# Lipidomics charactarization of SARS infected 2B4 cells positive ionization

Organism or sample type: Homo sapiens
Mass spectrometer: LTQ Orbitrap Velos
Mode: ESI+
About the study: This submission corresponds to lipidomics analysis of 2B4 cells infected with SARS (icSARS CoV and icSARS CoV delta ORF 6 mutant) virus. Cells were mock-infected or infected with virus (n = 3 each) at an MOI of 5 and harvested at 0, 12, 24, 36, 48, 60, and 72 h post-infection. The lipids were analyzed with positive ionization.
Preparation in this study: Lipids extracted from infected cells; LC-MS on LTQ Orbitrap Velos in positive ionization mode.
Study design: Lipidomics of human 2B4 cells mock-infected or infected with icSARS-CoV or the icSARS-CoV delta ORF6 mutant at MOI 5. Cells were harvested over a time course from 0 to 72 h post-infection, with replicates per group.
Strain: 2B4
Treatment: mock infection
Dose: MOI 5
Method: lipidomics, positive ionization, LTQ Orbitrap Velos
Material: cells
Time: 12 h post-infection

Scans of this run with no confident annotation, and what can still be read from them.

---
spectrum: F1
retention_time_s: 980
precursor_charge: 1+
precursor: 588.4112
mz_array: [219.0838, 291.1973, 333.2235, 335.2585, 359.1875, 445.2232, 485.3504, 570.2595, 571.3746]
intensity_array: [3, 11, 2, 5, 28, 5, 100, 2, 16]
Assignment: Best ion formula, uncertain: C31H58NO9+. This scan alone may not settle the call. Estimated probability 0.76.
Assigned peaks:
291.1973 C21H25N+•
335.2585 C21H35O3+
485.3504 C30H47NO4+•

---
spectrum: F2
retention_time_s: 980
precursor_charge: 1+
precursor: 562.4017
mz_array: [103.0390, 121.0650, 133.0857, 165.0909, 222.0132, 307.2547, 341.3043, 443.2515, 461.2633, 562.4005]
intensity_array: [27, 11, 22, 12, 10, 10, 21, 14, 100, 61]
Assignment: Small ions: 133.0857 C6H13O3+, 121.0650 C8H9O+, 103.0390 C4H7O3+. Commonly read as 133.0857 (polyethylene glycol unit), though other structures fit. Formula: undetermined. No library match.

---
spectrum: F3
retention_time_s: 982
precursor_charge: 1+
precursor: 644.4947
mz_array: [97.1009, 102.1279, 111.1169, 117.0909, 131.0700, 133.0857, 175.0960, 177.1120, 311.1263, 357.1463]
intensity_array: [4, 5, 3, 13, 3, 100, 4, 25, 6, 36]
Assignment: Tentatively CCCCCCCCCCCCOCCOCCOCCOCCOCCOCCOCCOCCOCCOCCO or a related isomer (C32H66O11, [M+NH4]+). Likely class: Organooxygen compounds. Estimated probability 0.66.
Assigned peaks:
97.1009 C7H13+
117.0909 C6H13O2+
133.0857 C6H13O3+
177.1120 C8H17O4+
Structure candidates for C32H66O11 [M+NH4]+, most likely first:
66% CCCCCCCCCCCCOCCOCCOCCOCCOCCOCCOCCOCCOCCOCCO
34% not listed
